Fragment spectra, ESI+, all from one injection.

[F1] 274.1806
274.180 23 precursor
185.070 9
167.061 39
151.058 8
150.055 100 C8H8NO2+ (C9H16 lost)
What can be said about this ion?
C17H24NO2+; most likely C17H23NO2 as [M+H]+. No structure assigned. Confidence 0.87. Observed at 638 s.
Candidates for C17H23NO2 [M+H]+, with the chance of each: 7-Hydroxylbenzastatin J, CC(C)=CCCC(C)=CCc1cc(C(=O)O)ccc1N (35%); none of these (65%)

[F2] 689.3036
413.181 7 C20H29O9+
345.154 9 C16H25O8+
328.149 6
327.144 26 C16H23O7+
259.118 7 C12H19O6+
242.111 6
241.107 44 C12H17O5+
156.075 10
155.070 100 C8H11O3+
69.033 49 C4H5O+
What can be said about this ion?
Tentatively CC1CC(=O)OC(C)CC(=O)OC(C)CC(=O)OC(C)CC(=O)OC(C)CC(=O)OC(C)CC(=O)OC(C)CC(=O)OC(C)CC(=O)O1 (C32H48O16, [M+H]+). Confidence 0.64. Observed at 675 s.
Candidates for C32H48O16 [M+H]+, with the chance of each: CC1CC(=O)OC(C)CC(=O)OC(C)CC(=O)OC(C)CC(=O)OC(C)CC(=O)OC(C)CC(=O)OC(C)CC(=O)OC(C)CC(=O)O1 (64%); none of these (36%)

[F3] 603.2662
345.154 6 C16H25O8+
327.144 12 C16H23O7+
259.117 8 C12H19O6+
242.108 3
241.107 31 C12H17O5+
173.081 5 C8H13O4+
156.074 9
155.070 100 C8H11O3+
87.044 3
69.033 49 C4H5O+
Identity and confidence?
C28H43O14+; most likely C28H42O14 as [M+H]+. No structure assigned. Confidence 0.82. Observed at 638 s.
Candidates, with the chance of each: CC1CC(=O)OC(C)CC(=O)OC(C)CC(=O)OC(C)CC(=O)OC(C)CC(=O)OC(C)CC(=O)OC(C)CC(=O)O1 as [M+H]+ (49%); CC(O)CC(=O)OC(C)CC(=O)OC(C)CC(=O)OC(C)CC(=O)OC(C)CC(=O)OC(C)CC(=O)OC(C)CC(=O)O as [M+H-H2O]+ (12%); none of these (39%)

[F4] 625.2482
625.246 100 precursor
623.031 6
539.212 7 C26H35O12+ (C2H7NaO2 lost)
453.172 21 C20H30NaO10+ (C8H12O4 lost)
368.138 8
367.136 58 C16H24NaO8+
282.104 10
281.100 100 C12H18NaO6+
196.067 4
195.063 48 C8H12NaO4+
Which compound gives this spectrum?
Tentatively CC1CC(=O)OC(C)CC(=O)OC(C)CC(=O)OC(C)CC(=O)OC(C)CC(=O)OC(C)CC(=O)OC(C)CC(=O)O1 (C28H42O14, [M+Na]+). Class: Carboxylic acids and derivatives. Confidence 0.59. Observed at 652 s.
Candidates for C28H42O14 [M+Na]+, with the chance of each: CC1CC(=O)OC(C)CC(=O)OC(C)CC(=O)OC(C)CC(=O)OC(C)CC(=O)OC(C)CC(=O)OC(C)CC(=O)O1 (59%); CCC1OC(=O)C(CC)OC(=O)C(CC)OC(=O)C(CC)OC(=O)C(CC)OC(=O)C(CC)OC(=O)C(CC)OC1=O (6%); none of these (35%)

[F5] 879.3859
603.266 10 C28H43O14+
517.227 10 C24H37O12+
431.190 16 C20H31O10+
345.154 13 C16H25O8+
259.117 11 C12H19O6+
241.107 11 C12H17O5+
173.081 11 C8H13O4+
156.074 7
155.070 100 C8H11O3+
69.033 32 C4H5O+
What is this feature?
Likely CC(O)CC(=O)OC(C)CC(=O)OC(C)CC(=O)OC(C)CC(=O)OC(C)CC(=O)OC(C)CC(=O)OC(C)CC(=O)OC(C)CC(=O)OC(C)CC(=O)OC(C)CC(=O)O (C40H62O21, [M+H]+). Class: Carboxylic acids and derivatives. Confidence 0.75. Observed at 656 s.
Candidates for C40H62O21 [M+H]+, with the chance of each: CC(O)CC(=O)OC(C)CC(=O)OC(C)CC(=O)OC(C)CC(=O)OC(C)CC(=O)OC(C)CC(=O)OC(C)CC(=O)OC(C)CC(=O)OC(C)CC(=O)OC(C)CC(=O)O (75%); none of these (25%)

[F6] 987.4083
987.404 100 precursor
797.320 3
625.246 4 C28H42NaO14+
557.220 3 C24H38NaO13+
539.210 6
471.185 3
453.172 6 C20H30NaO10+
385.146 2 C16H26NaO9+
367.137 6
281.097 4
Annotation?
C44H68NaO23+; most likely C44H68O23 as [M+Na]+. No structure assigned. Class: Carboxylic acids and derivatives. Confidence 0.96. Observed at 684 s.
Candidates for C44H68O23 [M+Na]+, with the chance of each: CC(O)CC(=O)OC(C)CC(=O)OC(C)CC(=O)OC(C)CC(=O)OC(C)CC(=O)OC(C)CC(=O)OC(C)CC(=O)OC(C)CC(=O)OC(C)CC(=O)OC(C)CC(=O)OC(C)CC(=O)O (in silico) (20%); none of these (80%)

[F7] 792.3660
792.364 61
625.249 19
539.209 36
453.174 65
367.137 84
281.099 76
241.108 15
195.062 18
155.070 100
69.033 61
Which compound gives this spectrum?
Best ion formula, uncertain: C36H58NO18+. Another ion of the same compound would help confirm this. Observed at 711 s.

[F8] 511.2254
511.224 49 precursor
393.145 11 C20H26O6P+ (C9H10 lost)
215.047 24 C9H12O4P+
187.016 4
175.015 6 C6H8O4P+
120.089 10
119.085 100 C9H11+
101.060 5 C5H9O2+
91.054 27 C7H7+
83.049 9 C5H7O+
Best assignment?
Best ion formula, uncertain: C29H36O6P+. Confidence 0.78. Observed at 695 s.
Candidates for C29H35O6P [M+H]+, with the chance of each: CC(C)(c1ccccc1)c1ccc(OP2(=O)OCC(CO)(CO)CO2)c(C(C)(C)c2ccccc2)c1 (in silico) (10%); none of these (90%)

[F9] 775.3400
499.218 5 C24H35O11+
431.190 9 C20H31O10+
413.182 11
345.155 10
327.144 29 C16H23O7+
259.118 5 C12H19O6+
241.107 39 C12H17O5+
156.074 10
155.070 100 C8H11O3+
69.033 46 C4H5O+
Best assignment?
C36H55O18+; most likely C36H54O18 as [M+H]+. No structure assigned. Class: Carboxylic acids and derivatives. Another ion of the same compound would help confirm this. Confidence 0.83. Observed at 709 s.

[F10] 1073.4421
1073.441 100 precursor
797.317 2 C36H54NaO18+
625.250 3 C30H41O14+
539.215 3
453.173 3 C20H30NaO10+
367.134 2 C25H19O3+
Best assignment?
C48H74NaO25+; most likely C48H74O25 as [M+Na]+. No structure assigned. A better scan would help confirm this. Confidence 0.80. Observed at 712 s.
Candidates for C48H74O25 [M+Na]+, with the chance of each: CC(O)CC(=O)OC(C)CC(=O)OC(C)CC(=O)OC(C)CC(=O)OC(C)CC(=O)OC(C)CC(=O)OC(C)CC(=O)OC(C)CC(=O)OC(C)CC(=O)OC(C)CC(=O)OC(C)CC(=O)OC(C)CC(=O)O (in silico) (11%); none of these (89%)

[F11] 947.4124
585.252 6 C28H41O13+
499.219 8
431.191 5 C20H31O10+
413.180 10 C20H29O9+
345.154 5 C16H25O8+
327.144 14 C16H23O7+
241.107 18 C12H17O5+
156.074 6
155.070 100 C8H11O3+
69.033 35 C4H5O+
What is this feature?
C44H67O22+; most likely C44H66O22 as [M+H]+. No structure assigned. Another ion of the same compound would help confirm this. Confidence 0.78. Observed at 770 s.

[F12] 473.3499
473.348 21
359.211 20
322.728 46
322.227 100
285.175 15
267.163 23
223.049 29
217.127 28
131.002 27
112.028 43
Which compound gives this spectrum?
Unknown. Observed at 782 s.

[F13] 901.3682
901.367 100 precursor
711.284 4
625.248 5
557.220 4 C24H38NaO13+
539.212 9 C26H35O12+
471.183 6 C20H32NaO11+
453.176 11 C22H29O10+
385.145 4 C16H26NaO9+
367.137 13
281.099 13 C12H18NaO6+
Best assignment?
Likely CC(O)CC(=O)OC(C)CC(=O)OC(C)CC(=O)OC(C)CC(=O)OC(C)CC(=O)OC(C)CC(=O)OC(C)CC(=O)OC(C)CC(=O)OC(C)CC(=O)OC(C)CC(=O)O (C40H62O21, [M+Na]+). Class: Carboxylic acids and derivatives. Confidence 0.76. Observed at 653 s.
Candidates for C40H62O21 [M+Na]+, with the chance of each: CC(O)CC(=O)OC(C)CC(=O)OC(C)CC(=O)OC(C)CC(=O)OC(C)CC(=O)OC(C)CC(=O)OC(C)CC(=O)OC(C)CC(=O)OC(C)CC(=O)OC(C)CC(=O)O (76%); none of these (24%)

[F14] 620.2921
620.287 14 precursor
603.263 11 C28H43O14+ (NH3 lost)
558.015 11
540.007 11
413.181 10 C20H29O9+
345.158 12
327.143 27 C16H23O7+
241.106 37 C12H17O5+
155.070 100 C8H11O3+
69.033 57 C4H5O+
Annotation?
Tentatively CC1CC(=O)OC(C)CC(=O)OC(C)CC(=O)OC(C)CC(=O)OC(C)CC(=O)OC(C)CC(=O)OC(C)CC(=O)O1 (C28H42O14, [M+NH4]+). Confidence 0.63. Observed at 641 s.
Candidates for C28H42O14 [M+NH4]+, with the chance of each: CC1CC(=O)OC(C)CC(=O)OC(C)CC(=O)OC(C)CC(=O)OC(C)CC(=O)OC(C)CC(=O)OC(C)CC(=O)O1 (63%); none of these (37%)

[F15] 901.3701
901.368 100 precursor
625.248 7 C30H41O14+
557.221 6
539.211 9 C26H35O12+
471.184 5
454.177 4
453.173 14
385.146 4 C16H26NaO9+
367.137 15 C16H24NaO8+
281.100 12 C12H18NaO6+
Identity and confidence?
Likely CC(O)CC(=O)OC(C)CC(=O)OC(C)CC(=O)OC(C)CC(=O)OC(C)CC(=O)OC(C)CC(=O)OC(C)CC(=O)OC(C)CC(=O)OC(C)CC(=O)OC(C)CC(=O)O (C40H62O21, [M+Na]+). Class: Carboxylic acids and derivatives. Confidence 0.76. Observed at 655 s.
Candidates for C40H62O21 [M+Na]+, with the chance of each: CC(O)CC(=O)OC(C)CC(=O)OC(C)CC(=O)OC(C)CC(=O)OC(C)CC(=O)OC(C)CC(=O)OC(C)CC(=O)OC(C)CC(=O)OC(C)CC(=O)OC(C)CC(=O)O (76%); none of these (24%)

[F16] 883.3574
883.357 100 precursor
797.317 7 C36H54NaO18+ (C4H6O2 lost)
711.280 7 C32H48NaO16+ (C8H12O4 lost)
625.245 11 C28H42NaO14+
539.208 16 C24H36NaO12+
454.175 5
453.173 25 C20H30NaO10+
368.139 5
367.137 29 C16H24NaO8+
281.099 18 C12H18NaO6+
Identity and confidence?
Best ion formula, uncertain: C40H60NaO20+. Class: Carboxylic acids and derivatives. Confidence 0.89. Observed at 737 s.

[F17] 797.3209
797.320 100 precursor
625.246 11 C28H42NaO14+ (C8H12O4 lost)
539.211 27
454.178 10
453.174 52
368.140 12
367.137 74 C16H24NaO8+
282.103 9
281.100 75 C12H18NaO6+
195.063 19 C8H12NaO4+
What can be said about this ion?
C36H54NaO18+; most likely C36H54O18 as [M+Na]+. No structure assigned. Class: Carboxylic acids and derivatives. Confidence 0.90. Observed at 709 s.
Candidates for C36H54O18 [M+Na]+, with the chance of each: CC1CC(=O)OC(C)CC(=O)OC(C)CC(=O)OC(C)CC(=O)OC(C)CC(=O)OC(C)CC(=O)OC(C)CC(=O)OC(C)CC(=O)OC(C)CC(=O)O1 (in silico) (18%); none of these (82%)

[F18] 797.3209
797.320 100 precursor
625.247 8
539.210 18
454.176 8
453.173 36 C20H30NaO10+
368.139 9
367.137 46 C16H24NaO8+
282.102 6
281.100 45 C12H18NaO6+
195.063 14 C8H12NaO4+
What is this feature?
C36H54NaO18+; most likely C36H54O18 as [M+Na]+. No structure assigned. Class: Carboxylic acids and derivatives. Confidence 0.90. Observed at 708 s.
Candidates for C36H54O18 [M+Na]+, with the chance of each: CC1CC(=O)OC(C)CC(=O)OC(C)CC(=O)OC(C)CC(=O)OC(C)CC(=O)OC(C)CC(=O)OC(C)CC(=O)OC(C)CC(=O)OC(C)CC(=O)O1 (in silico) (18%); none of these (82%)

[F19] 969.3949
969.394 100 precursor
883.355 5 C40H60NaO20+ (C4H6O2 lost)
797.322 4
711.284 7
625.247 11
540.214 4
539.210 17
453.172 19 C20H30NaO10+
367.137 18 C16H24NaO8+
281.099 11 C12H18NaO6+
Identity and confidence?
C44H66NaO22+; most likely C44H66O22 as [M+Na]+. No structure assigned. Confidence 0.84. Observed at 766 s.
Candidates for C44H66O22 [M+Na]+, with the chance of each: CC1CC(=O)OC(C)CC(=O)OC(C)CC(=O)OC(C)CC(=O)OC(C)CC(=O)OC(C)CC(=O)OC(C)CC(=O)OC(C)CC(=O)OC(C)CC(=O)OC(C)CC(=O)OC(C)CC(=O)O1 (in silico) (18%); none of these (82%)

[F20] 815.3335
815.330 100 precursor
625.248 5
557.222 5
539.210 11
471.184 9
453.175 17 C22H29O10+
385.147 8 C16H26NaO9+
367.136 21 C16H24NaO8+
281.100 24 C12H18NaO6+
195.064 5 C10H11O4+
Identity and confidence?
Likely CC(O)CC(=O)OC(C)CC(=O)OC(C)CC(=O)OC(C)CC(=O)OC(C)CC(=O)OC(C)CC(=O)OC(C)CC(=O)OC(C)CC(=O)OC(C)CC(=O)O (C36H56O19, [M+Na]+). Class: Carboxylic acids and derivatives. Confidence 0.79. Observed at 619 s.
Candidates for C36H56O19 [M+Na]+, with the chance of each: CC(O)CC(=O)OC(C)CC(=O)OC(C)CC(=O)OC(C)CC(=O)OC(C)CC(=O)OC(C)CC(=O)OC(C)CC(=O)OC(C)CC(=O)OC(C)CC(=O)O (79%); none of these (21%)

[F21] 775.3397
431.191 7 C20H31O10+
413.181 11 C20H29O9+
345.156 9
327.144 30 C16H23O7+
259.119 6
242.112 7
241.107 38 C12H17O5+
156.073 8
155.070 100 C8H11O3+
69.033 40 C4H5O+
What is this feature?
C36H55O18+; most likely C36H54O18 as [M+H]+. No structure assigned. Class: Carboxylic acids and derivatives. Another ion of the same compound would help confirm this. Confidence 0.83. Observed at 708 s.

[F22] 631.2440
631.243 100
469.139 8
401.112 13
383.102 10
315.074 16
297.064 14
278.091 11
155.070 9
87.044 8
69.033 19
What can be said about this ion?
Candidate ion formulas, none certain: C24H40N4NaO14+ 0.23. By mass alone: 155.070 C8H11O3+, 87.044 C4H7O2+, 69.033 C4H5O+. Observed at 764 s.

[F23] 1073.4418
1073.439 100 precursor
711.285 3
643.254 2 C28H44NaO15+
625.246 3 C28H42NaO14+
539.211 3
453.173 3 C20H30NaO10+
367.136 3 C16H24NaO8+
Annotation?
C48H74NaO25+; most likely C48H74O25 as [M+Na]+. No structure assigned. A better scan would help confirm this. Confidence 0.80. Observed at 713 s.
Candidates for C48H74O25 [M+Na]+, with the chance of each: CC(O)CC(=O)OC(C)CC(=O)OC(C)CC(=O)OC(C)CC(=O)OC(C)CC(=O)OC(C)CC(=O)OC(C)CC(=O)OC(C)CC(=O)OC(C)CC(=O)OC(C)CC(=O)OC(C)CC(=O)OC(C)CC(=O)O (in silico) (11%); none of these (89%)

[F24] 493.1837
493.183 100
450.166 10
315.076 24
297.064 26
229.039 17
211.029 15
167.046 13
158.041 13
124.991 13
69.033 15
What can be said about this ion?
By mass alone: 69.033 C4H5O+. Observed at 767 s.

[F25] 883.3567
883.356 100 precursor
711.283 6
625.246 10 C28H42NaO14+
540.215 4
539.211 20
454.175 7
453.172 28 C20H30NaO10+
367.136 30 C16H24NaO8+
281.100 24 C12H18NaO6+
195.063 6 C8H12NaO4+
What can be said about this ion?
Best ion formula, uncertain: C40H60NaO20+. Class: Carboxylic acids and derivatives. Confidence 0.89. Observed at 738 s.

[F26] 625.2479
625.246 80 precursor
539.212 6 C26H35O12+ (C2H7NaO2 lost)
454.177 3
453.174 17
368.141 10
367.137 53 C16H24NaO8+
282.103 13
281.099 100 C12H18NaO6+
196.067 4
195.063 42 C8H12NaO4+
Best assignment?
Tentatively CC1CC(=O)OC(C)CC(=O)OC(C)CC(=O)OC(C)CC(=O)OC(C)CC(=O)OC(C)CC(=O)OC(C)CC(=O)O1 (C28H42O14, [M+Na]+). Class: Carboxylic acids and derivatives. Confidence 0.59. Observed at 636 s.
Candidates for C28H42O14 [M+Na]+, with the chance of each: CC1CC(=O)OC(C)CC(=O)OC(C)CC(=O)OC(C)CC(=O)OC(C)CC(=O)OC(C)CC(=O)OC(C)CC(=O)O1 (59%); CCC1OC(=O)C(CC)OC(=O)C(CC)OC(=O)C(CC)OC(=O)C(CC)OC(=O)C(CC)OC(=O)C(CC)OC1=O (6%); none of these (35%)

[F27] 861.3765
517.226 6 C24H37O12+
499.216 7 C24H35O11+
431.191 7 C20H31O10+
413.180 12 C20H29O9+
345.155 9 C16H25O8+
327.144 26 C16H23O7+
241.107 26 C12H17O5+
156.074 10
155.070 100 C8H11O3+
69.033 39 C4H5O+
Annotation?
Best ion formula, uncertain: C40H61O20+. Confidence 0.60. Observed at 738 s.
Candidates, with the chance of each: CC(O)CC(=O)OC(C)CC(=O)OC(C)CC(=O)OC(C)CC(=O)OC(C)CC(=O)OC(C)CC(=O)OC(C)CC(=O)OC(C)CC(=O)OC(C)CC(=O)OC(C)CC(=O)O as [M+H-H2O]+ (10%); CC1CC(=O)OC(C)CC(=O)OC(C)CC(=O)OC(C)CC(=O)OC(C)CC(=O)OC(C)CC(=O)OC(C)CC(=O)OC(C)CC(=O)OC(C)CC(=O)OC(C)CC(=O)O1 as [M+H]+ (in silico) (9%); none of these (81%)

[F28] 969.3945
969.393 100 precursor
797.319 5
711.284 8
625.247 12
540.213 5
539.210 20
454.177 5
453.174 20
367.137 17 C16H24NaO8+
281.100 12 C12H18NaO6+
Annotation?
C44H66NaO22+; most likely C44H66O22 as [M+Na]+. No structure assigned. Confidence 0.84. Observed at 767 s.
Candidates for C44H66O22 [M+Na]+, with the chance of each: CC1CC(=O)OC(C)CC(=O)OC(C)CC(=O)OC(C)CC(=O)OC(C)CC(=O)OC(C)CC(=O)OC(C)CC(=O)OC(C)CC(=O)OC(C)CC(=O)OC(C)CC(=O)OC(C)CC(=O)O1 (in silico) (18%); none of these (82%)

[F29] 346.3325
346.332 100 precursor
299.313 9
298.311 43 C19H40NO+ (CH4O2 lost)
122.081 5 C4H12NO3+
120.081 3
118.086 9 C5H12NO2+
89.078 2
88.076 34 C4H10NO+
74.060 4 C3H8NO+
Identity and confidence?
[M+H]+ of C20H43NO3; a weak lead is N,N-bis(2-hydroxyethyl)hexadecan-1-amine oxide, CCCCCCCCCCCCCCCC[N+]([O-])(CCO)CCO or something close to it. Class: Organonitrogen compounds. Confidence 0.58. Observed at 727 s.
Candidates for C20H43NO3 [M+H]+, with the chance of each: N,N-bis(2-hydroxyethyl)hexadecan-1-amine oxide, CCCCCCCCCCCCCCCC[N+]([O-])(CCO)CCO (58%); none of these (42%)

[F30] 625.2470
625.247 100 precursor
623.035 5
453.172 15 C20H30NaO10+ (C8H12O4 lost)
368.139 9
367.136 42 C16H24NaO8+
282.104 8
281.100 69 C12H18NaO6+
195.063 32 C8H12NaO4+
Identity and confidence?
Tentatively CC1CC(=O)OC(C)CC(=O)OC(C)CC(=O)OC(C)CC(=O)OC(C)CC(=O)OC(C)CC(=O)OC(C)CC(=O)O1 (C28H42O14, [M+Na]+). Class: Carboxylic acids and derivatives. Confidence 0.59. Observed at 635 s.
Candidates for C28H42O14 [M+Na]+, with the chance of each: CC1CC(=O)OC(C)CC(=O)OC(C)CC(=O)OC(C)CC(=O)OC(C)CC(=O)OC(C)CC(=O)OC(C)CC(=O)O1 (59%); CCC1OC(=O)C(CC)OC(=O)C(CC)OC(=O)C(CC)OC(=O)C(CC)OC(=O)C(CC)OC(=O)C(CC)OC1=O (6%); none of these (35%)

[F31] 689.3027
371.199 7
345.154 10 C16H25O8+
327.144 29 C16H23O7+
315.136 8
259.118 6 C12H19O6+
242.111 7
241.108 40 C12H17O5+
156.074 7
155.070 100 C8H11O3+
69.033 52 C4H5O+
Annotation?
Tentatively CC1CC(=O)OC(C)CC(=O)OC(C)CC(=O)OC(C)CC(=O)OC(C)CC(=O)OC(C)CC(=O)OC(C)CC(=O)OC(C)CC(=O)O1 (C32H48O16, [M+H]+). Confidence 0.64. Observed at 676 s.
Candidates for C32H48O16 [M+H]+, with the chance of each: CC1CC(=O)OC(C)CC(=O)OC(C)CC(=O)OC(C)CC(=O)OC(C)CC(=O)OC(C)CC(=O)OC(C)CC(=O)OC(C)CC(=O)O1 (64%); none of these (36%)

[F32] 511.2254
511.224 67 precursor
394.149 4
393.146 15 C20H26O6P+ (C9H10 lost)
215.047 21 C9H12O4P+
175.016 6 C6H8O4P+
120.089 7
119.085 100 C9H11+
91.054 25 C7H7+
89.060 4
83.049 8 C5H7O+
Annotation?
Best ion formula, uncertain: C29H36O6P+. Confidence 0.78. Observed at 693 s.
Candidates for C29H35O6P [M+H]+, with the chance of each: CC(C)(c1ccccc1)c1ccc(OP2(=O)OCC(CO)(CO)CO2)c(C(C)(C)c2ccccc2)c1 (in silico) (10%); none of these (90%)

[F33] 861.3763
517.226 5 C24H37O12+
499.218 7 C24H35O11+
431.191 8 C20H31O10+
413.180 13 C20H29O9+
345.154 7 C16H25O8+
327.143 24 C16H23O7+
241.107 27 C12H17O5+
156.074 9
155.070 100 C8H11O3+
69.033 39 C4H5O+
Best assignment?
Best ion formula, uncertain: C40H61O20+. Confidence 0.60. Observed at 740 s.
Candidates, with the chance of each: CC(O)CC(=O)OC(C)CC(=O)OC(C)CC(=O)OC(C)CC(=O)OC(C)CC(=O)OC(C)CC(=O)OC(C)CC(=O)OC(C)CC(=O)OC(C)CC(=O)OC(C)CC(=O)O as [M+H-H2O]+ (10%); CC1CC(=O)OC(C)CC(=O)OC(C)CC(=O)OC(C)CC(=O)OC(C)CC(=O)OC(C)CC(=O)OC(C)CC(=O)OC(C)CC(=O)OC(C)CC(=O)OC(C)CC(=O)O1 as [M+H]+ (in silico) (9%); none of these (81%)

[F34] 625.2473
625.246 85 precursor
623.031 4
539.212 7 C26H35O12+ (C2H7NaO2 lost)
454.178 4
453.174 19
368.141 9
367.136 50 C16H24NaO8+
282.103 15
281.099 100 C12H18NaO6+
195.063 38 C8H12NaO4+
Annotation?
Tentatively CC1CC(=O)OC(C)CC(=O)OC(C)CC(=O)OC(C)CC(=O)OC(C)CC(=O)OC(C)CC(=O)OC(C)CC(=O)O1 (C28H42O14, [M+Na]+). Class: Carboxylic acids and derivatives. Confidence 0.59. Observed at 635 s.
Candidates for C28H42O14 [M+Na]+, with the chance of each: CC1CC(=O)OC(C)CC(=O)OC(C)CC(=O)OC(C)CC(=O)OC(C)CC(=O)OC(C)CC(=O)OC(C)CC(=O)O1 (59%); CCC1OC(=O)C(CC)OC(=O)C(CC)OC(=O)C(CC)OC(=O)C(CC)OC(=O)C(CC)OC(=O)C(CC)OC1=O (6%); none of these (35%)

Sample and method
MS platform: impact
Run type: blank
Dataset: Burkholderia trimethoprim LB
MassIVE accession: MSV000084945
